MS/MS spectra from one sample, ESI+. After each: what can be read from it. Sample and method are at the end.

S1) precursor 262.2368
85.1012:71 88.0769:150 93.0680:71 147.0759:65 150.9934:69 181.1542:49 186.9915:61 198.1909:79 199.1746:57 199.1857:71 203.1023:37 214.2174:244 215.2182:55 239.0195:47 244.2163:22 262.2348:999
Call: Small ions: 85.1012 C6H13+. No formula scored well. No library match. tR 193 s.

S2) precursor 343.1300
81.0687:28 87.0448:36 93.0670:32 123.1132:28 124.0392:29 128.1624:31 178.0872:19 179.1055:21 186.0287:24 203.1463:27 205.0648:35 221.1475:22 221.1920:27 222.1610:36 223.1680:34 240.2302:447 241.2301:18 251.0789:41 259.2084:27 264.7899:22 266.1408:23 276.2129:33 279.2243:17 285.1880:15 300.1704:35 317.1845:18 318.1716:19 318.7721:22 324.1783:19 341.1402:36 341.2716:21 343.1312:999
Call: Small ions: 124.0392 C6H6NO2+, 87.0448 C4H7O2+. No formula scored well. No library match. tR 204 s.

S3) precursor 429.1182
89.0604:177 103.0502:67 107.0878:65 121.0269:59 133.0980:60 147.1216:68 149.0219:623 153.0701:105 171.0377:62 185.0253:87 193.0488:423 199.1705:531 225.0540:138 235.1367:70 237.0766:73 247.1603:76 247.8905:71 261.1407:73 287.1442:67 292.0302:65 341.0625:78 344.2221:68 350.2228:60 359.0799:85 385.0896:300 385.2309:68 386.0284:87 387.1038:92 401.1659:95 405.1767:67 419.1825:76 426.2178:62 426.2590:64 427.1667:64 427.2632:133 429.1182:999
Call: Ion formula probably C22H21O9+. tR 223 s.

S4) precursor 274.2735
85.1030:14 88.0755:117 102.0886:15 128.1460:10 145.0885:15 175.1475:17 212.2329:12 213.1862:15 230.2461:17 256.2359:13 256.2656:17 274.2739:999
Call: [M+H]+ of C16H35NO2; a weak lead is Lauryldiethanolamine, CCCCCCCCCCCCN(CCO)CCO or something close to it. tR 224 s.
Assigned peaks: m/z 88.0755 C4H10NO+; m/z 230.2461 C14H32NO+ (C2H4O lost); m/z 274.2739 C16H36NO2+ precursor
Ranked candidates: Lauryldiethanolamine, CCCCCCCCCCCCN(CCO)CCO as [M+H]+ (0.56); Palmitic acid, CCCCCCCCCCCCCCCC(=O)O as [M+NH4]+ (0.13); something else (0.31)

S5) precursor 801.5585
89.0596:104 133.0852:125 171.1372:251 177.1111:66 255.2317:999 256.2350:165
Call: Likely CCCCCCCCCCCCCC(=O)OCCOCCOCCOCCOCCOCCOCCOCCOCCOCCOCCOCCOCCO or a close isomer (C40H80O15, [M+H]+). tR 292 s.
Assigned peaks: m/z 89.0596 C4H9O2+; m/z 133.0852 C6H13O3+; m/z 171.1372 C10H19O2+; m/z 177.1111 C8H17O4+; m/z 255.2317 C16H31O2+
Ranked candidates for C40H80O15 [M+H]+: CCCCCCCCCCCCCC(=O)OCCOCCOCCOCCOCCOCCOCCOCCOCCOCCOCCOCCOCCO (0.72); something else (0.28)

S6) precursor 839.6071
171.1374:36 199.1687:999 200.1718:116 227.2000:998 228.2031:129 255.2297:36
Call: Ion formula probably C44H87O14+. Another ion of the same compound would help confirm this. tR 392 s.
Assigned peaks: m/z 199.1687 C12H23O2+; m/z 227.2000 C14H27O2+

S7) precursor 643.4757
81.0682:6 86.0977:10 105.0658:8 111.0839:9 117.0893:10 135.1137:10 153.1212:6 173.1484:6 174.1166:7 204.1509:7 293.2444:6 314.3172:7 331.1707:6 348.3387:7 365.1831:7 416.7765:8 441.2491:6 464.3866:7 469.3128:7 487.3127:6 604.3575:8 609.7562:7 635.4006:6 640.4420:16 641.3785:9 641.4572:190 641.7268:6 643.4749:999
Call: Ion formula probably C34H68NaO9+. A better scan would help confirm this. tR 427 s.

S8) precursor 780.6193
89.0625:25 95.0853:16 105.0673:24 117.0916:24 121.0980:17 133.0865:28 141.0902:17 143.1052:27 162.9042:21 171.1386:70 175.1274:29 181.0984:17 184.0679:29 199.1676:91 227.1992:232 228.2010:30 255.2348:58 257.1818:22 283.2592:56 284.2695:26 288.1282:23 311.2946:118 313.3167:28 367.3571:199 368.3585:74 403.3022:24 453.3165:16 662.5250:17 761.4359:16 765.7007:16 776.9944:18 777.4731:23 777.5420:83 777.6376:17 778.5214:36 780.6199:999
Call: Small ions: 171.1386 C10H19O2+, 133.0865 C6H13O3+, 117.0916 C6H13O2+, 95.0853 C7H11+. No formula scored well. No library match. tR 447 s.

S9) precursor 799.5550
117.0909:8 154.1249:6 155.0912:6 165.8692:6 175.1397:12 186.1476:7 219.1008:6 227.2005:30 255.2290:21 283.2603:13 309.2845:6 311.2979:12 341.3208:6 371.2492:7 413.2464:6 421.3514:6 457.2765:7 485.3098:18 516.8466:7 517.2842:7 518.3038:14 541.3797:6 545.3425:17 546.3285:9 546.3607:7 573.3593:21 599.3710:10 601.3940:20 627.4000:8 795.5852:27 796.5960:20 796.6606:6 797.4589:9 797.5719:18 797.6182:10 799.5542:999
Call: Small ions: 117.0909 C6H13O2+. No formula scored well. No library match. tR 470 s.

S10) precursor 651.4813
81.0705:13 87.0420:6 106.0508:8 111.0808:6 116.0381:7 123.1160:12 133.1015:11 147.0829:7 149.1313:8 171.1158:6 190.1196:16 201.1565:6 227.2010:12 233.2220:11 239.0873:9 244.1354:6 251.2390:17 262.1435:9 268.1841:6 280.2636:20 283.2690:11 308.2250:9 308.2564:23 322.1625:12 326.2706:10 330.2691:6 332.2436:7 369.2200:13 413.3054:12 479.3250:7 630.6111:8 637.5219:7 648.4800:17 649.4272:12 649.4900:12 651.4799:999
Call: Small ions: 171.1158 C13H15+, 149.1313 C11H17+, 133.1015 C10H13+, 123.1160 C9H15+, 111.0808 C7H11O+, 81.0705 C6H9+. No formula scored well. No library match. tR 478 s.

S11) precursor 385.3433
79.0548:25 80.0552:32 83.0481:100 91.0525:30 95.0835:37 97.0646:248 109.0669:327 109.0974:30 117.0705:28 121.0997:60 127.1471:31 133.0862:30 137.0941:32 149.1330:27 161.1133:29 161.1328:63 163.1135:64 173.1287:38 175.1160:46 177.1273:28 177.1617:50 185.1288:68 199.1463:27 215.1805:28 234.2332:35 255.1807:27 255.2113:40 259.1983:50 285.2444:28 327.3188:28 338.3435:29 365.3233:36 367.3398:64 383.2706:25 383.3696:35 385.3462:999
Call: Small ions: 161.1328 C12H17+, 149.1330 C11H17+, 133.0862 C6H13O3+, 127.1471 C9H19+, 117.0705 C9H9+, 79.0548 C6H7+. No formula scored well. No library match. tR 520 s.

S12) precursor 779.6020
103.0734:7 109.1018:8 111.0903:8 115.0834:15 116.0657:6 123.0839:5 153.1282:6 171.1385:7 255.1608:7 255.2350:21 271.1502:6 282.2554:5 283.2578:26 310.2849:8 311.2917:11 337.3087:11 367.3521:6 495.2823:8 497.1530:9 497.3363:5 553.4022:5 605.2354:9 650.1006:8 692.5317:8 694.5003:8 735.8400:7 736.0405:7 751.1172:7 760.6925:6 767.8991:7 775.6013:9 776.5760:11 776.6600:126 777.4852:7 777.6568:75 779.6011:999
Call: Small ions: 171.1385 C10H19O2+, 109.1018 C8H13+. No formula scored well. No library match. tR 553 s.

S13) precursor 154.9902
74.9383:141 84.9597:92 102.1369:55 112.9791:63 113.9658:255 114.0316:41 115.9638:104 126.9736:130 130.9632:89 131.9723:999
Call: Likely inorganic or metal-containing ion. tR 677 s.

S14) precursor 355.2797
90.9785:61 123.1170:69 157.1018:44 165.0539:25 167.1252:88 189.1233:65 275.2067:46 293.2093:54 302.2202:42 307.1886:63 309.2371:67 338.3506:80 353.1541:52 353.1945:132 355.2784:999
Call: Precursor loses C2H6O to 309.2371. Small ions: 123.1170 C9H15+. No formula scored well. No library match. tR 711 s.

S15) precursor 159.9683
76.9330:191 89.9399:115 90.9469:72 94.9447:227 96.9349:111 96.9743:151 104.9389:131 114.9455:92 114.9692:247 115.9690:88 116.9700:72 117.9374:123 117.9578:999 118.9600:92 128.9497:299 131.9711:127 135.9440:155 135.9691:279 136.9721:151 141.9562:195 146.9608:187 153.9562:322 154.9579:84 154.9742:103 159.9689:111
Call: Likely inorganic or metal-containing ion. tR 762 s.

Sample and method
Organism: Homo sapiens
Mass spectrometer: maXis
Material: feces (swab extract)
Extract: 90% ethanol-water
Project: AMG Veg 500 09222016
Tags: fecal, American Gut, plant eaters
